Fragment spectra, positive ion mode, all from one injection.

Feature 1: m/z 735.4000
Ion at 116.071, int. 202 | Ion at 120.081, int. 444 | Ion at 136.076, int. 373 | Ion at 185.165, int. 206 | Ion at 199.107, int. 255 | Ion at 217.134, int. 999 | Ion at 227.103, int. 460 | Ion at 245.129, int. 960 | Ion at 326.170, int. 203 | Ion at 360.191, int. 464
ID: By mass alone: 136.076 C8H10NO+, 120.081 C8H10N+, 116.071 C5H10NO2+. Possible markers: 136.076 (tyrosine immonium), 120.081 (phenylalanine immonium). Formula: undetermined. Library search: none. Eluted at 186 s.

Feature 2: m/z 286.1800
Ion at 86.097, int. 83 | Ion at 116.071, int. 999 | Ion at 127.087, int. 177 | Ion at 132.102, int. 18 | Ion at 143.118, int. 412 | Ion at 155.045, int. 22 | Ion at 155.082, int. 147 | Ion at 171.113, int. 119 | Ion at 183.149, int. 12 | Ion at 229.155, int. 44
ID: By mass alone: 116.071 C5H10NO2+, 86.097 C5H12N+. Formula: undetermined. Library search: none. Eluted at 88 s.

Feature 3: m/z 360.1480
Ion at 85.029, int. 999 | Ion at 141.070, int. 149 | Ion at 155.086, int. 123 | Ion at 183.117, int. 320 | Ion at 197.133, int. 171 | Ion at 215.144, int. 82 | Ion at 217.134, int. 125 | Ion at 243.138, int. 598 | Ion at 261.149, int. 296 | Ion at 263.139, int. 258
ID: By mass alone: 155.086 C12H11+, 141.070 C11H9+, 85.029 C4H5O2+. Formula: undetermined. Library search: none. Eluted at 162 s.

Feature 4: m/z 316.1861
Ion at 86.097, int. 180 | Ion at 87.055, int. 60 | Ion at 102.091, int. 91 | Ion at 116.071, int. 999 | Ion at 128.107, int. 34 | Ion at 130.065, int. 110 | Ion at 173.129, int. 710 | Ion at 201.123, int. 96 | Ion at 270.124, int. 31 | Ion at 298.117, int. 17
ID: C14H26N3O5+; most likely C14H25N3O5 as [M+H]+. No structure assigned. Class: Carboxylic acids and derivatives. Eluted at 106 s.
Possible structures for C14H25N3O5 [M+H]+ (probability): Ser-Ile-Pro, CCC(C)C(NC(=O)C(N)CO)C(=O)N1CCCC1C(=O)O: 22%; Ser-Leu-Pro, CC(C)CC(NC(=O)C(N)CO)C(=O)N1CCCC1C(=O)O: 17%; something else: 61%

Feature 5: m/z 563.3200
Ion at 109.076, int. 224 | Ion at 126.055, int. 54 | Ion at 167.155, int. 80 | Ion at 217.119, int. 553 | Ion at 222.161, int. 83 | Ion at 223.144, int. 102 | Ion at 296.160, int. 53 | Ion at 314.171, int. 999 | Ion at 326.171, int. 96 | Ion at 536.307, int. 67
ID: By mass alone: 167.155 C10H19N2+, 126.055 C6H8NO2+, 109.076 C6H9N2+. Formula: undetermined. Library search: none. Eluted at 174 s.

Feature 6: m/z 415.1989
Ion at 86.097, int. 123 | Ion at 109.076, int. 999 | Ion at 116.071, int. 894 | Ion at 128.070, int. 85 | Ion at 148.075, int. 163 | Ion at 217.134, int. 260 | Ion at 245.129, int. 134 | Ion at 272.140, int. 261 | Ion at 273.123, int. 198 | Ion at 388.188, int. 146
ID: Mass differences fit HCN to 388.188. C21H27N4O5+; most likely C21H26N4O5 as [M+H]+. No structure assigned. Eluted at 158 s.

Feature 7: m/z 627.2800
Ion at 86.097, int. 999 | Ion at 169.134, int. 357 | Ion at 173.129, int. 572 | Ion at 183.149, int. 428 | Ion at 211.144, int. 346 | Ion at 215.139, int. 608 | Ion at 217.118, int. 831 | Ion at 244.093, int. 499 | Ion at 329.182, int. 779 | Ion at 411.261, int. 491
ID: By mass alone: 173.129 C8H17N2O2+, 169.134 C9H17N2O+, 86.097 C5H12N+. Possible markers: 86.097 (leucine or isoleucine immonium). Formula: undetermined. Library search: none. Eluted at 117 s.

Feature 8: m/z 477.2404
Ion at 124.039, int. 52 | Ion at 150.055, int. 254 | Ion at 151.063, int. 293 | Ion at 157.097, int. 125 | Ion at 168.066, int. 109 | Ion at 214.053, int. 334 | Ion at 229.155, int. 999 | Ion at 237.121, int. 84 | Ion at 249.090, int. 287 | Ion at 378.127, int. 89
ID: By mass alone: 168.066 C8H10NO3+, 157.097 C7H13N2O2+, 124.039 C6H6NO2+. Formula: undetermined. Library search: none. Eluted at 98 s.

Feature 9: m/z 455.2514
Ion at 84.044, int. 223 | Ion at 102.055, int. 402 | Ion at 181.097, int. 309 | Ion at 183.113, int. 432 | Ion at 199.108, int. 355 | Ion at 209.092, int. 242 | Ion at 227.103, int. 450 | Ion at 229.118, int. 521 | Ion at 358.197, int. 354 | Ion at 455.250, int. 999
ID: By mass alone: 102.055 C4H8NO2+, 84.044 C4H6NO+. Possible markers: 84.044 (glutamate or glutamine fragment). Tentative formulas, best first: C21H35N4O7+ (100% of fragment height). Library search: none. Eluted at 120 s.

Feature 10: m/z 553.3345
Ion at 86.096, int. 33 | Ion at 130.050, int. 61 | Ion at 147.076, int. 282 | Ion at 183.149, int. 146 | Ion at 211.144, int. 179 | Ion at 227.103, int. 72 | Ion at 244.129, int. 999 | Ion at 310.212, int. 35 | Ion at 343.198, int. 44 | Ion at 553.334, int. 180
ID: Tentatively CC(C)CC(N)C(=O)N1CCCC1C(=O)NC(C(=O)N1CCCC1C(=O)NC(CCC(N)=O)C(=O)O)C(C)C or a related isomer (C26H44N6O7, [M+H]+). Eluted at 120 s.
Possible structures for C26H44N6O7 [M+H]+ (probability): CC(C)CC(N)C(=O)N1CCCC1C(=O)NC(C(=O)N1CCCC1C(=O)NC(CCC(N)=O)C(=O)O)C(C)C: 54%; CCC(C)C(N)C(=O)N1CCCC1C(=O)NC(C(=O)N1CCCC1C(=O)NC(CCC(N)=O)C(=O)O)C(C)C (in silico): 7%; something else: 39%

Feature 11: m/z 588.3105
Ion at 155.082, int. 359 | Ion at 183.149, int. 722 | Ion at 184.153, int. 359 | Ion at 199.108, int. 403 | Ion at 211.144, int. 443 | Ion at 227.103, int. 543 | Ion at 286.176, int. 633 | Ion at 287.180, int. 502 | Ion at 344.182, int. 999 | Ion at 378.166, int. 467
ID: By mass alone: 155.082 C7H11N2O2+. Tentative formulas, best first: C31H46N3O6S+ (92% of fragment height). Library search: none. Eluted at 162 s.

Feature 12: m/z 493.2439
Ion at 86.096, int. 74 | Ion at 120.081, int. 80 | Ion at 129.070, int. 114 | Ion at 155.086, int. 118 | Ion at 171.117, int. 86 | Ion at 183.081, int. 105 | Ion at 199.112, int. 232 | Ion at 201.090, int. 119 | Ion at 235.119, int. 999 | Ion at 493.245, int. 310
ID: Best ion formula, uncertain: C27H33N4O5+. Eluted at 168 s.

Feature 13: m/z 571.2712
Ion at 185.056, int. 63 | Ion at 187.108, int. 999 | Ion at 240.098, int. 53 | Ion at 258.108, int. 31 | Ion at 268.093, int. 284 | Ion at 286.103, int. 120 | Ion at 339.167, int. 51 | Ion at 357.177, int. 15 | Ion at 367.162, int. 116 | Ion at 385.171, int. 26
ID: C24H39N6O10+; most likely C24H38N6O10 as [M+H]+. No structure assigned. Eluted at 86 s.

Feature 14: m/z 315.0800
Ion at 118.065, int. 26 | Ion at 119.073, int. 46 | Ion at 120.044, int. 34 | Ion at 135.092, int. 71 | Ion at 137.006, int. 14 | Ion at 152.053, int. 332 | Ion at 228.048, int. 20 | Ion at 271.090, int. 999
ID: Mass differences fit CO2 to 271.090. Best ion formula, uncertain: C16H15N2O3S+. Eluted at 188 s.

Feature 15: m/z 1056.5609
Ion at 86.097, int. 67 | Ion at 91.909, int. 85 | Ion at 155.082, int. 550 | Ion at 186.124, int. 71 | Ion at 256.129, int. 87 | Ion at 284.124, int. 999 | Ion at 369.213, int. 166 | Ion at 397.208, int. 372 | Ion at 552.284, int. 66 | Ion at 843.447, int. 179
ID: By mass alone: 155.082 C7H11N2O2+, 86.097 C5H12N+. Formula: undetermined. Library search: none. Eluted at 172 s.

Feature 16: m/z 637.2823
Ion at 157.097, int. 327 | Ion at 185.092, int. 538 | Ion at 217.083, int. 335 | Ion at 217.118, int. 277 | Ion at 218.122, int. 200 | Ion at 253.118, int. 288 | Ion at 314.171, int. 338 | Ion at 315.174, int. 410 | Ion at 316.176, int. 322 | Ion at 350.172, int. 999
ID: C28H41N6O11+; most likely C28H40N6O11 as [M+H]+. No structure assigned. Class: Polypeptides. This scan alone may not settle the call. Eluted at 131 s.

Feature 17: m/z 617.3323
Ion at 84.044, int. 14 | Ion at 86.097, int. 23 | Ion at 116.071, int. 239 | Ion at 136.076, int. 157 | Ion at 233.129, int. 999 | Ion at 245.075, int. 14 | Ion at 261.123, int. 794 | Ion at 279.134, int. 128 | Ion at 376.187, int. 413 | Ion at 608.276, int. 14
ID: Best ion formula, uncertain: C30H45N6O8+. Eluted at 76 s.

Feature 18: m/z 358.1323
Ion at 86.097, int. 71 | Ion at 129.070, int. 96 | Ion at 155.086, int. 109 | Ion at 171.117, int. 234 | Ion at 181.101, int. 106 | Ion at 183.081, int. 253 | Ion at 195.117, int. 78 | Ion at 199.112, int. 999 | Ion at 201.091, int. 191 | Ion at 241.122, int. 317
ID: Best ion formula, uncertain: C16H24NO6S+. Eluted at 159 s.

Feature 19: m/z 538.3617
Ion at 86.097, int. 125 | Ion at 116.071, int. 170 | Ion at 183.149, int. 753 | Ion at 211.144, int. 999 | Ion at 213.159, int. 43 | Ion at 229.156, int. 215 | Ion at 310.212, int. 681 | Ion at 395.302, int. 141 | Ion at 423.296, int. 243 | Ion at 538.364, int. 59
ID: By mass alone: 116.071 C5H10NO2+, 86.097 C5H12N+. Formula: undetermined. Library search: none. Eluted at 167 s.

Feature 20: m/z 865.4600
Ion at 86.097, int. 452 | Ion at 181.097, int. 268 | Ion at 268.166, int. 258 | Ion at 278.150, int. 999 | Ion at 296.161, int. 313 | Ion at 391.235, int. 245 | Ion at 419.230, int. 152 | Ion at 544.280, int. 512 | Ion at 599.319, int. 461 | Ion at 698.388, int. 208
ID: By mass alone: 86.097 C5H12N+. Possible markers: 86.097 (leucine or isoleucine immonium). Formula: undetermined. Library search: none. Eluted at 171 s.

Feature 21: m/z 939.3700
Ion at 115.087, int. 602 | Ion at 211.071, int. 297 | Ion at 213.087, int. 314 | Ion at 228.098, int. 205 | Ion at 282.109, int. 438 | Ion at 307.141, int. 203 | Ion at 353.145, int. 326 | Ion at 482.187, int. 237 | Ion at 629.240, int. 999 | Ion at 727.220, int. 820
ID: By mass alone: 115.087 C5H11N2O+. Formula: undetermined. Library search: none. Eluted at 103 s.

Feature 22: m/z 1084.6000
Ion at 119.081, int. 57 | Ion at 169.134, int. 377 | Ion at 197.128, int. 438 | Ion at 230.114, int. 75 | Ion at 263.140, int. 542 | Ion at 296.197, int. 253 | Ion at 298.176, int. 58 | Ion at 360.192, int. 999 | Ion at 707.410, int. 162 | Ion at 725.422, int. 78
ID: Tentatively CC(C)C(NC(=O)C(NC(=O)C1CCCN1C(=O)C(NC(=O)C(CCC(N)=O)NC(=O)C(N)C(C)O)C(C)O)C(C)C)C(=O)NC(C(=O)N1CCCC1C(=O)N1CCCC1C(=O)NC(Cc1ccccc1)C(=O)O)C(C)C or a related isomer (C52H81N11O14, [M+H]+). Class: Carboxylic acids and derivatives. Eluted at 182 s.
Possible structures for C52H81N11O14 [M+H]+ (probability): CC(C)C(NC(=O)C(NC(=O)C1CCCN1C(=O)C(NC(=O)C(CCC(N)=O)NC(=O)C(N)C(C)O)C(C)O)C(C)C)C(=O)NC(C(=O)N1CCCC1C(=O)N1CCCC1C(=O)NC(Cc1ccccc1)C(=O)O)C(C)C: 35%; something else: 65%

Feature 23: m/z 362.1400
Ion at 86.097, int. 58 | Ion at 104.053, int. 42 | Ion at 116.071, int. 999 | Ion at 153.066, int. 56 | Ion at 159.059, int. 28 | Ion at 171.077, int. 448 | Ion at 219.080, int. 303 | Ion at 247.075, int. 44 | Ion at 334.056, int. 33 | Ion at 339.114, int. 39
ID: Tentatively Asp-Met-Pro, CSCCC(NC(=O)C(N)CC(=O)O)C(=O)N1CCCC1C(=O)O or a related isomer (C14H23N3O6S, [M+H]+). Class: Carboxylic acids and derivatives. Eluted at 91 s.
Possible structures for C14H23N3O6S [M+H]+ (probability): Asp-Met-Pro, CSCCC(NC(=O)C(N)CC(=O)O)C(=O)N1CCCC1C(=O)O: 41%; Met-Asp-Pro, CSCCC(N)C(=O)NC(CC(=O)O)C(=O)N1CCCC1C(=O)O: 4%; something else: 55%

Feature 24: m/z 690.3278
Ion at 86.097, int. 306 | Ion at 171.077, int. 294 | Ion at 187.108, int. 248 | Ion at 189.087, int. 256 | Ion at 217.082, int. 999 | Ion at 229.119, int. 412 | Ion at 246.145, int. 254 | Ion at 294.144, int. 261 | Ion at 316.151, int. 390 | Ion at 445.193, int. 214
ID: Best ion formula, uncertain: C28H48N7O13+. Eluted at 123 s.

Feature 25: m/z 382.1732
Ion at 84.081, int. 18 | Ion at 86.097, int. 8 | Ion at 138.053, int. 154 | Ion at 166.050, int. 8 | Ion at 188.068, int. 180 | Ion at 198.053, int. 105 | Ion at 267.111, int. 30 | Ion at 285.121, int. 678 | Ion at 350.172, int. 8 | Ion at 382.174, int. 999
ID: Likely Pro-Phe-Pro, O=C(NC(Cc1ccccc1)C(=O)N1CCCC1C(=O)O)C1CCCN1 or a close isomer (C19H25N3O4, [M+Na]+). Class: Polypeptides. Eluted at 136 s.
Possible structures for C19H25N3O4 [M+Na]+ (probability): Pro-Phe-Pro, O=C(NC(Cc1ccccc1)C(=O)N1CCCC1C(=O)O)C1CCCN1: 72%; Phe-Pro-Pro, NC(Cc1ccccc1)C(=O)N1CCCC1C(=O)N1CCCC1C(=O)O: 6%; something else: 22%

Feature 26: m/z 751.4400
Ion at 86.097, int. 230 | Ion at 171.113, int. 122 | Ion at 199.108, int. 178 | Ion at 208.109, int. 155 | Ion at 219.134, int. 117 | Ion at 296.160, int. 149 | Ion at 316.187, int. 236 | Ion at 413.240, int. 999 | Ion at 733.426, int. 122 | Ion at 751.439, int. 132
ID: By mass alone: 171.113 C8H15N2O2+, 86.097 C5H12N+. Possible markers: 86.097 (leucine or isoleucine immonium). Tentative formulas, best first: C40H59N6O8+ (100% of fragment height). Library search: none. Eluted at 156 s.

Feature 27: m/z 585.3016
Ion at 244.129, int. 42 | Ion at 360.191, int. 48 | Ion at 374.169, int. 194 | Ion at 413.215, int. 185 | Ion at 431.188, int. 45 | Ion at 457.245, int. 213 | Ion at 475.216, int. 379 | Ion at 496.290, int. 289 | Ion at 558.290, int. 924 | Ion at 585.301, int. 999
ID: Mass differences fit HCN to 558.290. Best ion formula, uncertain: C29H41N6O7+. Another ion of the same compound would help confirm this. Eluted at 174 s.

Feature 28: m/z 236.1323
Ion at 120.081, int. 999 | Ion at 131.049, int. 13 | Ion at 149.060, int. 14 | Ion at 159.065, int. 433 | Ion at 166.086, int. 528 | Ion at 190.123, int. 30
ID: Formula: undetermined. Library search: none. Eluted at 187 s.

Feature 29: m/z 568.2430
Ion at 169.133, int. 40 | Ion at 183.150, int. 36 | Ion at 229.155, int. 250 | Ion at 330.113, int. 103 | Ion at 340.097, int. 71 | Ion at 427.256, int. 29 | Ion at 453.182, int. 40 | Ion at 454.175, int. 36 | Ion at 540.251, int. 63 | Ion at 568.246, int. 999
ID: By mass alone: 169.133 C9H17N2O+. Formula: undetermined. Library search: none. Eluted at 172 s.

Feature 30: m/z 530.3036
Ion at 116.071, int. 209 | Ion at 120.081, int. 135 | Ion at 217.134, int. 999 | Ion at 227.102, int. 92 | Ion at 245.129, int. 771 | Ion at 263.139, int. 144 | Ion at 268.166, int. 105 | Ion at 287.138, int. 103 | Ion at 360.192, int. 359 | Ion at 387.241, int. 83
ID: By mass alone: 120.081 C8H10N+, 116.071 C5H10NO2+. Formula: undetermined. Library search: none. Eluted at 149 s.

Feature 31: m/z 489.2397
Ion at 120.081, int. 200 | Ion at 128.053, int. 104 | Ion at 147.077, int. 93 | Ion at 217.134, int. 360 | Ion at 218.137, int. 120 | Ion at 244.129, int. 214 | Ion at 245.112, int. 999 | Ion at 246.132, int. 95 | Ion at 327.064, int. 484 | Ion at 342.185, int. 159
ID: Best ion formula, uncertain: C21H37N4O7S+. This scan alone may not settle the call. Eluted at 127 s.

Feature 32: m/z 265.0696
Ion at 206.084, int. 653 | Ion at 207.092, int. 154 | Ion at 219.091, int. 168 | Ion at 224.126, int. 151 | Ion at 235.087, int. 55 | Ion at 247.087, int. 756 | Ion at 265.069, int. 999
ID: Composition C12H10N4NaO2+; not identified further. Another ion of the same compound would help confirm this. Eluted at 164 s.

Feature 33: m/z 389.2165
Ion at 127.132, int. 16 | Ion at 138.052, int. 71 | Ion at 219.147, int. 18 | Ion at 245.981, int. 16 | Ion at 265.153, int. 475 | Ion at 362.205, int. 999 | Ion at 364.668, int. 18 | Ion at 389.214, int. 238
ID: Mass differences fit HCN to 362.205. Best ion formula, uncertain: C18H30N4NaO4+. Eluted at 189 s.

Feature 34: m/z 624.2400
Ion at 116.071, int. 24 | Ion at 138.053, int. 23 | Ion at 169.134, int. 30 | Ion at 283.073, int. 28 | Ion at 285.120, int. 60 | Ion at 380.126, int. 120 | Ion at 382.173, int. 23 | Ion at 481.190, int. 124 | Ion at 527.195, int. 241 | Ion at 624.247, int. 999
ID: By mass alone: 169.134 C9H17N2O+, 116.071 C5H10NO2+. Formula: undetermined. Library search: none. Eluted at 183 s.

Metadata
The study covers: Pseudomonas, Bacillus
Acquired on: Q Exactive
Medium: LB agar
Time: 96 h
Dataset: Pseud Bac timecourse 2
Accession: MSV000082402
